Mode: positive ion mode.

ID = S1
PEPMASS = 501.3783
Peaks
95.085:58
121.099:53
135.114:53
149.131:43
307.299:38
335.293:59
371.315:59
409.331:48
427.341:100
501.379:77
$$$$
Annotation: Candidate ion formulas, none certain: C28H53O7+, score 0.50. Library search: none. tR 456 s.

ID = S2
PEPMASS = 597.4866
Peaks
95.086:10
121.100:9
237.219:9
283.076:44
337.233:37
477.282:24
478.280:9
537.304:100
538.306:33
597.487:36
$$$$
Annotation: Ion formula probably C39H65O4+. A better scan would help confirm this. tR 531 s.

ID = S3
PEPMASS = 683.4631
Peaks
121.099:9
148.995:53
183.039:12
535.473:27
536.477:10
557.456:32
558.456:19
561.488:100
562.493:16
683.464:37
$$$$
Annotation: Ion formula probably C38H68O8P+. Confidence 0.56. tR 662 s.
Assigned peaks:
- 121.099 C9H13+
- 183.039 C5H12O5P+
- 557.456 C36H61O4+
- 561.488 C36H65O4+
- 683.464 precursor

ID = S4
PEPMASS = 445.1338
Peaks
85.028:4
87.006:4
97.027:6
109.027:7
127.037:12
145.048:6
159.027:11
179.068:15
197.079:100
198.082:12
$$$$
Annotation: C19H25O12+; most likely C19H24O12 as [M+H]+. No structure assigned. Confidence 0.88. tR 251 s.
Assigned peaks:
- 97.027 C5H5O2+
- 109.027 C6H5O2+
- 127.037 C6H7O3+
- 145.048 C6H9O4+
- 159.027 C6H7O5+
- 179.068 C10H11O3+
- 197.079 C10H13O4+

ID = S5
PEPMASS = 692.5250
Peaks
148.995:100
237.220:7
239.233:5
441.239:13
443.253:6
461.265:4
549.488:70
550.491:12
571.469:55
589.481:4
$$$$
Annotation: Ion formula probably C37H75NO8P+. Another ion of the same compound would help confirm this. Confidence 0.59. tR 683 s.
Assigned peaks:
- 237.220 C16H29O+
- 239.233 C16H31O+
- 549.488 C35H65O4+
- 589.481 C37H65O5+

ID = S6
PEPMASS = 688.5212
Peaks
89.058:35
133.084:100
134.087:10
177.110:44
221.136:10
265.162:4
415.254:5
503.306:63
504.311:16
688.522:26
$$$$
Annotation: C34H74NO12+; most likely C34H70O12 as [M+NH4]+. No structure assigned. Likely class: Organooxygen compounds. Confidence 0.76. tR 446 s.
Assigned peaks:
- 89.058 C4H9O2+
- 133.084 C6H13O3+
- 177.110 C8H17O4+
- 221.136 C10H21O5+
- 265.162 C12H25O6+
- 415.254 C18H39O10+
- 503.306 C22H47O12+

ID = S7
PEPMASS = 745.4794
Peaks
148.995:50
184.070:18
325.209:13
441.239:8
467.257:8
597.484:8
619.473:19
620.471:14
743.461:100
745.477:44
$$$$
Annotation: Ion formula probably C41H71NaO8P+. A better scan would help confirm this. tR 561 s.

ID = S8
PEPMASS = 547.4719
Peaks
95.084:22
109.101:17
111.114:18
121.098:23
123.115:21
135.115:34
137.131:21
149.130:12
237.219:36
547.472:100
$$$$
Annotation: Ion formula probably C35H63O4+. tR 547 s.
Assigned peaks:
- 95.084 C7H11+
- 109.101 C8H13+
- 111.114 C8H15+
- 121.098 C9H13+
- 123.115 C9H15+
- 135.115 C10H15+
- 137.131 C10H17+
- 149.130 C11H17+
- 237.219 C16H29O+
- 547.472 precursor

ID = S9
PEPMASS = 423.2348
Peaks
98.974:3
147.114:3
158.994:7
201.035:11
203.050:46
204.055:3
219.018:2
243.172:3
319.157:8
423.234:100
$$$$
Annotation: C21H36NaO7+; most likely C21H36O7 as [M+Na]+. No structure assigned. Confidence 0.84. tR 295 s.
Assigned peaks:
- 203.050 C6H12NaO6+
- 423.234 precursor

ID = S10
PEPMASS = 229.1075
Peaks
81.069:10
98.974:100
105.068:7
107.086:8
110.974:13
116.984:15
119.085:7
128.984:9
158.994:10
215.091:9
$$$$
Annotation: Ion formula probably C11H17O5+. Another ion of the same compound would help confirm this. Much of the strong signal is not assigned to this ion. tR 255 s.

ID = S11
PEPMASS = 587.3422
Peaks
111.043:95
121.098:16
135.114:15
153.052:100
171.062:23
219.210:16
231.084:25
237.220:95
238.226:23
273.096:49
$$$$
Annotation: No confident formula. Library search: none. tR 510 s.

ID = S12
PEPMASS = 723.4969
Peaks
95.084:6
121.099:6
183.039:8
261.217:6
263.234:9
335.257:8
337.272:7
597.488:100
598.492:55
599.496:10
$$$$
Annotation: C41H72O8P+; most likely C41H71O8P as [M+H]+. No structure assigned. tR 472 s.

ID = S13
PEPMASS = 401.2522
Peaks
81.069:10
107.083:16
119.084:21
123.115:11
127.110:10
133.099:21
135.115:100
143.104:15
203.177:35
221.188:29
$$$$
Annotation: C21H37O7+; most likely C21H36O7 as [M+H]+. No structure assigned. Confidence 0.72. tR 264 s.
Assigned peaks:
- 81.069 C6H9+
- 107.083 C8H11+
- 119.084 C9H11+
- 123.115 C9H15+
- 127.110 C8H15O+
- 133.099 C10H13+
- 135.115 C10H15+
- 143.104 C8H15O2+
- 203.177 C15H23+
- 221.188 C15H25O+

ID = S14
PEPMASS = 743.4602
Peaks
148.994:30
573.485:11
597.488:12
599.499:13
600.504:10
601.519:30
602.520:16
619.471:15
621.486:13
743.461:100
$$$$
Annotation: C41H69NaO8P+; most likely C41H69O8P as [M+Na]+. No structure assigned. Likely class: Glycerophospholipids. A better scan would help confirm this. Confidence 0.91. tR 571 s.
Ranked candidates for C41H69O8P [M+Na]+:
- 46% CCC=CCC=CCC=CCCCCCCCC(=O)OCC(COP(=O)(O)OCC)OC(=O)CCCCCCCC=CCC=CCC=CCC
- 10% CCC=CCC=CCC=CCCCCCCCCCC(=O)OC(COC(=O)CCCCCC=CCC=CCC=CCC)COP(=O)(O)OCC
- 44% other
Assigned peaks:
- 148.994 C2H7NaO4P+
- 597.488 C39H65O4+
- 601.519 C39H69O4+
- 621.486 C39H66NaO4+
- 743.461 precursor

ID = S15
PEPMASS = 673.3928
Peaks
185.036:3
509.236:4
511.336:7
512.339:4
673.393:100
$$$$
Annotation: C36H58NaO10+; most likely C36H58O10 as [M+Na]+. No structure assigned. Likely class: Prenol lipids. Confidence 0.84. tR 302 s.
Ranked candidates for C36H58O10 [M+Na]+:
- 30% Rosamultin, CC1CCC2(C(=O)OC3OC(CO)C(O)C(O)C3O)CCC3(C)C(=CCC4C5(C)CC(O)C(O)C(C)(C)C5CCC43C)C2C1(C)O
- 20% CC1(C)CCC2(C(=O)OC3OC(CO)C(O)C(O)C3O)CCC3(C)C(=CCC4C5(C)CC(O)C(O)C(C)(C)C5CCC43C)C2C1O
- 16% CC1C(CO)CCC2(C(=O)OC3OC(CO)C(O)C(O)C3O)CCC3(C)C(=CCC4C5(C)CC(O)C(O)C(C)(C)C5CCC43C)C12
- 8% CC1CCC2(C(=O)OC3OC(CO)C(O)C(O)C3O)CCC3(C)C(C=CC4C5(C)CC(O)C(O)C(C)(C)C5CCC43C)C2C1(C)O
- 26% other
Assigned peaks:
- 509.236 C26H37O10+
- 673.393 precursor

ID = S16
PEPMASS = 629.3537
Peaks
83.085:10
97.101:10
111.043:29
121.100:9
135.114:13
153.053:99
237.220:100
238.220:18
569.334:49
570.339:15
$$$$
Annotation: Fragments with one fitting formula: 97.101 C7H13+, 83.085 C6H11+. No confident formula. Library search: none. tR 538 s.

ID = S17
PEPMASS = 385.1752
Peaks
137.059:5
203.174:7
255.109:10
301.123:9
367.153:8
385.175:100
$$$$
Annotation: Ion formula probably C21H25N2O5+. Another ion of the same compound would help confirm this. tR 275 s.

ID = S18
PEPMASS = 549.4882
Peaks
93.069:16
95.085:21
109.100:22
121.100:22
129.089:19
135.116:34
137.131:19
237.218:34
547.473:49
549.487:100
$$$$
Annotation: The ion is C35H65O4+. Confidence 1.00. tR 542 s.
Assigned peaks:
- 93.069 C7H9+
- 95.085 C7H11+
- 109.100 C8H13+
- 121.100 C9H13+
- 129.089 C7H13O2+
- 135.116 C10H15+
- 137.131 C10H17+
- 237.218 C16H29O+
- 549.487 precursor

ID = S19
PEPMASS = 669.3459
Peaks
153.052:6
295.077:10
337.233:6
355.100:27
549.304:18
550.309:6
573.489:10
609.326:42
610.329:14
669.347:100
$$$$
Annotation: Tentatively CCCCCCCCCCCCCC(CC(=O)OCC(OC(C)=O)C(OC(C)=O)C(O)C(COC(C)=O)OC(C)=O)OC(C)=O or a related isomer (C32H54O13, [M+Na]+). Confidence 0.52. tR 537 s.
Ranked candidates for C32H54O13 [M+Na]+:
- 16% CCCCCCCCCCCCCC(CC(=O)OCC(OC(C)=O)C(OC(C)=O)C(O)C(COC(C)=O)OC(C)=O)OC(C)=O
- 14% CCCCCCCCCCCCCC(CC(=O)OCC(OC(C)=O)C(O)C(OC(C)=O)C(COC(C)=O)OC(C)=O)OC(C)=O
- 70% other
Assigned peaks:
- 549.304 C30H45O9+
- 609.326 C32H49O11+ (H5NaO2 lost)

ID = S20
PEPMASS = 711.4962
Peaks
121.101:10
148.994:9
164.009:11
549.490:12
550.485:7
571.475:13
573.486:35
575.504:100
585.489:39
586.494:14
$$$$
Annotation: Ion formula probably C40H72O8P+. A better scan would help confirm this. tR 561 s.

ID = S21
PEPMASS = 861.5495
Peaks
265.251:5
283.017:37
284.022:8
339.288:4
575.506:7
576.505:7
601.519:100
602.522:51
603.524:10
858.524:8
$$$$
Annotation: C45H82O13P+; most likely C45H81O13P as [M+H]+. No structure assigned. Confidence 0.83. tR 589 s.
Assigned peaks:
- 265.251 C18H33O+
- 339.288 C21H39O3+
- 575.506 C34H72O4P+

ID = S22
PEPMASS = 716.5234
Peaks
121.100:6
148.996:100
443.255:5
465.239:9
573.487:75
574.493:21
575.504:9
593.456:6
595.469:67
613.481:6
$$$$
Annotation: Ion formula probably C39H75NO8P+. Confidence 0.76. tR 636 s.
Assigned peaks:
- 121.100 C9H13+
- 573.487 C37H65O4+
- 595.469 C32H68O7P+

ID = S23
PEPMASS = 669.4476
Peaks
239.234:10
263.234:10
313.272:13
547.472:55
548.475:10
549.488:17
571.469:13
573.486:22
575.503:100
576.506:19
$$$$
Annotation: Neutral losses: H3PO4 to 571.469. No confident formula. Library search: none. tR 590 s.

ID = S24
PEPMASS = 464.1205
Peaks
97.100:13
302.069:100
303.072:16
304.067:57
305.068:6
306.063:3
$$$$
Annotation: Neutral losses: C6H10O5 to 302.069. Fragments with one fitting formula: 97.100 C7H13+. Candidate ion formulas, none certain: C18H26NO11S+, score 0.13. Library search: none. tR 309 s.

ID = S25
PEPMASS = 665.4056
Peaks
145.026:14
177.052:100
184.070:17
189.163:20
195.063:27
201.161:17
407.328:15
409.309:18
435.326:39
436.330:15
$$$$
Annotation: Tentatively 3-O-trans-Feruloyleuscaphic acid, COc1cc(C=CC(=O)OC2C(O)CC3(C)C(CCC4(C)C3CC=C3C5C(C(=O)O)(CCC(C)C5(C)O)CCC34C)C2(C)C)ccc1O or a related isomer (C40H56O8, [M+H]+). Confidence 0.52. tR 439 s.
Ranked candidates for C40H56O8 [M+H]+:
- 14% 3-O-trans-Feruloyleuscaphic acid, COc1cc(C=CC(=O)OC2C(O)CC3(C)C(CCC4(C)C3CC=C3C5C(C(=O)O)(CCC(C)C5(C)O)CCC34C)C2(C)C)ccc1O
- 13% COc1cc(C=CC(=O)OCC2(C)C(O)CCC3(C)C2CCC2(C)C3CC=C3C4C(C(=O)O)(CCC(C)C4(C)O)CCC32C)ccc1O
- 73% other
Assigned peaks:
- 145.026 C9H5O2+
- 177.052 C10H9O3+
- 189.163 C14H21+
- 195.063 C10H11O4+
- 201.161 C15H21+
- 435.326 C23H47O7+

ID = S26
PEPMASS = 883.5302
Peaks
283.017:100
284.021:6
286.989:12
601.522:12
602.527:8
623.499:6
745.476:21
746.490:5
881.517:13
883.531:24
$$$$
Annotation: C45H81NaO13P+; most likely C45H81O13P as [M+Na]+. No structure assigned. Likely class: Glycerophospholipids. Confidence 0.89. tR 791 s.

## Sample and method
Source given for the study: food metagenome
Instrument: maXis
Method: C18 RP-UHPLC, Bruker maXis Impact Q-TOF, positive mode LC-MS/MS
Extract: ethanol
Material: food and beverage
Dataset: Global Foodomics dataset 3500
Keywords: food
